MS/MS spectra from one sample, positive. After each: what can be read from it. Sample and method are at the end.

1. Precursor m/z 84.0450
56.0502 | 20% "C3H6N+ loss of CO" / 57.0535 | 7% / 84.0449 | 100% "C4H6NO+ precursor"
Which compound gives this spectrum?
Ion formula C4H6NO+; adduct and structure open. This scan alone may not settle the call. Retention time: 8.7 min.

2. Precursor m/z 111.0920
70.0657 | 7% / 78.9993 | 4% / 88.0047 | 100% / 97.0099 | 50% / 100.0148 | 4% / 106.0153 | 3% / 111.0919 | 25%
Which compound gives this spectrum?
Ion formula C6H11N2+; adduct and structure open. This scan alone may not settle the call. Much of the strong signal is not assigned to this ion. Retention time: 8.7 min.

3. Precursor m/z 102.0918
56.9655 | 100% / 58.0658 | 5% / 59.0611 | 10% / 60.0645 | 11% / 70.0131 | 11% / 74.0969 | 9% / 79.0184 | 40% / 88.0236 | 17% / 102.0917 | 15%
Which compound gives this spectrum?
Ion formula C5H12NO+; adduct and structure open. Possibly formed in the source. Much of the strong signal is not assigned to this ion. Retention time: 8.7 min.

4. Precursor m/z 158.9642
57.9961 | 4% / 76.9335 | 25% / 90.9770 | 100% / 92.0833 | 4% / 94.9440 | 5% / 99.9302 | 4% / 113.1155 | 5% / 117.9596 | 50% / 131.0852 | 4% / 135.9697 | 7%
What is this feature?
Reads as inorganic or metal-containing ion. Retention time: 8.7 min.

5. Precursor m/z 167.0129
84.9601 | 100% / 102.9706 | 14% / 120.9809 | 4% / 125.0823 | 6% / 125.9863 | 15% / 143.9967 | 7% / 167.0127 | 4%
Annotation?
Reads as inorganic or metal-containing ion. Retention time: 8.7 min.

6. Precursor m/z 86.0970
58.0658 | 22% "C3H8N+ loss of C2H4" / 68.0504 | 3% / 69.0340 | 3% / 69.0705 | 14% "C5H9+ loss of NH3" / 86.0968 | 100% "C5H12N+ precursor"
What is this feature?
Ion C5H12N+, likely [M+H]+ of C5H11N; structure open. Retention time: 8.7 min.
Candidates for C5H11N [M+H]+, with the chance of each: Piperidine, C1CCNCC1 (0.40); 3-methylbutan-1-imine, CC(C)CC=N (0.10); 2-methylbutan-1-imine, CCC(C)C=N (0.04); other (0.46)

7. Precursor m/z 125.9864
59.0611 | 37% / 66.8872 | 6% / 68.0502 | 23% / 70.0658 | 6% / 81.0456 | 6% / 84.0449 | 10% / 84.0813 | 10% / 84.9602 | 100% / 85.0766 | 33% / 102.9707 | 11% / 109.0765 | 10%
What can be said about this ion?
Reads as inorganic or metal-containing ion. This scan alone may not settle the call. Retention time: 8.7 min.

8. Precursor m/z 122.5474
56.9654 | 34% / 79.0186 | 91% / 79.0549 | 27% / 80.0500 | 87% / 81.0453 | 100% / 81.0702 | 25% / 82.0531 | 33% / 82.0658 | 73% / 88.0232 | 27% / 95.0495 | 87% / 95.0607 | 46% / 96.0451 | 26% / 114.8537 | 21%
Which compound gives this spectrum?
Formula: undetermined. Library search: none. Retention time: 8.7 min.

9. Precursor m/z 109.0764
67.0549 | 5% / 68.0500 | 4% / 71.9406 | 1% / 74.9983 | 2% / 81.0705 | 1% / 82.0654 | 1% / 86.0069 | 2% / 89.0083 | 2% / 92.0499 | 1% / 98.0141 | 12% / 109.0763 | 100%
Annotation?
Ion formula C6H9N2+; adduct and structure open. Retention time: 8.7 min.

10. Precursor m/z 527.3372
91.0546 | 40% "C7H7+" / 105.0702 | 25% "C8H9+" / 133.1012 | 100% "C10H13+" / 147.0806 | 6% "C10H11O+" / 284.2662 | 4%
What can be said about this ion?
Tentative composition C32H47O6+. Retention time: 8.7 min.

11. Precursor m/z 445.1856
83.0495 | 17% "C5H7O+" / 107.0494 | 100% "C7H7O+" / 159.0802 | 3% / 279.1223 | 35% "C15H19O5+" / 415.1733 | 3%
What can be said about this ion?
Tentative composition C24H29O8+. Retention time: 8.8 min.

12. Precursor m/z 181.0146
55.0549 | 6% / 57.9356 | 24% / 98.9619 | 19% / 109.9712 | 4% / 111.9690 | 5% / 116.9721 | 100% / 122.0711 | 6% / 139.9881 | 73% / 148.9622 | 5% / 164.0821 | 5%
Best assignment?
Reads as inorganic or metal-containing ion. Retention time: 8.8 min.

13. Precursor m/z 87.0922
59.0611 | 9% "C2H7N2+ loss of C2H4" / 70.0657 | 50% "C4H8N+ loss of NH3" / 78.0705 | 4% / 81.0997 | 4% / 87.0922 | 100% "C4H11N2+ precursor"
Best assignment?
Ion C4H11N2+, likely [M+H]+ of C4H10N2; structure open. Retention time: 8.8 min.
Candidates for C4H10N2 [M+H]+, with the chance of each: 2-methylcyclopropane-1,1-diamine, CC1CC1(N)N (0.07); 2-methylazetidin-2-amine, CC1(N)CCN1 (0.03); other (0.90)

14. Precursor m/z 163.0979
59.0611 | 13% "C2H7N2+" / 66.0345 | 21% "C4H4N+ loss of C4H7N3" / 83.0608 | 99% "C4H7N2+ loss of C4H4N2" / 107.0606 | 79% "C6H7N2+ loss of C2H4N2" / 124.0869 | 48% "C6H10N3+ loss of C2HN" / 148.0868 | 100%
Best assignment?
Ion formula C8H11N4+; adduct and structure open. Retention time: 8.9 min.

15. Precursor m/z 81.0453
54.0346 | 100% "C3H4N+ loss of HCN" / 63.8978 | 3% / 79.0547 | 7% / 81.0452 | 87% "C4H5N2+ precursor"
Best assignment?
Ion C4H5N2+, likely [M+H]+ of C4H4N2; structure open. This scan alone may not settle the call. Retention time: 8.9 min.
Candidates, with the chance of each: Pyrimidine, c1cncnc1 as [M+H]+ (0.31); 1H-imidazol-5-ylmethanol, OCc1cnc[nH]1 as [M+H-H2O]+ (0.06); Pyrazine, c1cnccn1 as [M+H]+ (0.03); other (0.60)

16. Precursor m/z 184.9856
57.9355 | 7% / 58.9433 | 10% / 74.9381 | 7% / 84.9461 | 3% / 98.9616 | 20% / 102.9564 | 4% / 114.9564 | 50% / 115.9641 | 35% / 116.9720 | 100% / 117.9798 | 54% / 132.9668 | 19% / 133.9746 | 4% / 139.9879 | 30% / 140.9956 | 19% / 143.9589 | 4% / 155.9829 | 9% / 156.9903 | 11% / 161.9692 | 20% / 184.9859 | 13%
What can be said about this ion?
Reads as inorganic or metal-containing ion. Retention time: 8.9 min.

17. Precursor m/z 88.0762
56.0870 | 1% / 56.9328 | 1% / 58.0658 | 3% "C3H8N+ loss of CH2O" / 60.0815 | 2% "C3H10N+ loss of CO" / 61.9579 | 1% / 65.0015 | 1% / 70.0657 | 35% "C4H8N+ loss of H2O" / 71.0499 | 2% "C4H7O+ loss of NH3" / 71.0864 | 1% / 88.0761 | 100% "C4H10NO+ precursor"
What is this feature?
Ion C4H10NO+, likely [M+H]+ of C4H9NO; structure open. Retention time: 8.9 min.
Candidates for C4H9NO [M+H]+, with the chance of each: 2-methylazetidin-2-ol, CC1(O)CCN1 (0.06); 3-aminobut-3-en-2-ol, C=C(N)C(C)O (0.05); 1-imino-2-methylpropan-2-ol, CC(C)(O)C=N (0.03); other (0.86)

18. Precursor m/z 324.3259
55.0550 | 18% "C4H7+" / 57.0707 | 35% "C4H9+" / 67.0548 | 10% "C5H7+" / 69.0707 | 45% "C5H9+" / 71.0861 | 16% "C5H11+" / 81.0706 | 17% "C6H9+" / 83.0860 | 19% "C6H11+" / 93.0704 | 16% "C7H9+" / 97.1015 | 31% "C7H13+" / 109.1016 | 12% "C8H13+" / 111.1170 | 8% "C8H15+" / 114.0917 | 11% "C6H12NO+" / 121.1017 | 11% "C9H13+" / 175.1219 | 13% / 196.9454 | 8% / 209.2077 | 7% / 280.1809 | 41% / 289.2882 | 13% "C21H37+ loss of H2O + NH3" / 307.2984 | 13% "C21H39O+ loss of NH3" / 324.3250 | 100% "C21H42NO+ precursor"
Which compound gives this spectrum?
Tentatively the lipid FA 21:1 amide (C21H41NO, [M+H]+). Retention time: 8.9 min.

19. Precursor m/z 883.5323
83.0497 | 4% "C5H7O+" / 149.0600 | 2% / 163.1115 | 11% "C11H15O+" / 203.1430 | 7% "C14H19O+" / 219.1740 | 50% "C15H23O+" / 605.3458 | 4% / 883.5307 | 100% "C52H76NaO10+ precursor"
Identity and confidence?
Tentative composition C52H76NaO10+. Another ion of the same compound would help confirm this. Retention time: 8.9 min.

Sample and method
MS platform: Q Exactive Plus
This injection: extract: methanol/dichloromethane/ethyl acetate/acetonitrile 1:1:1:1; method: C18 reverse phase, positive mode, Q Exactive Plus; setting: city: Binger; state: OK; material: backyard soil
Data set: Universtiy of Oklahoma USA soils 2019
Accession: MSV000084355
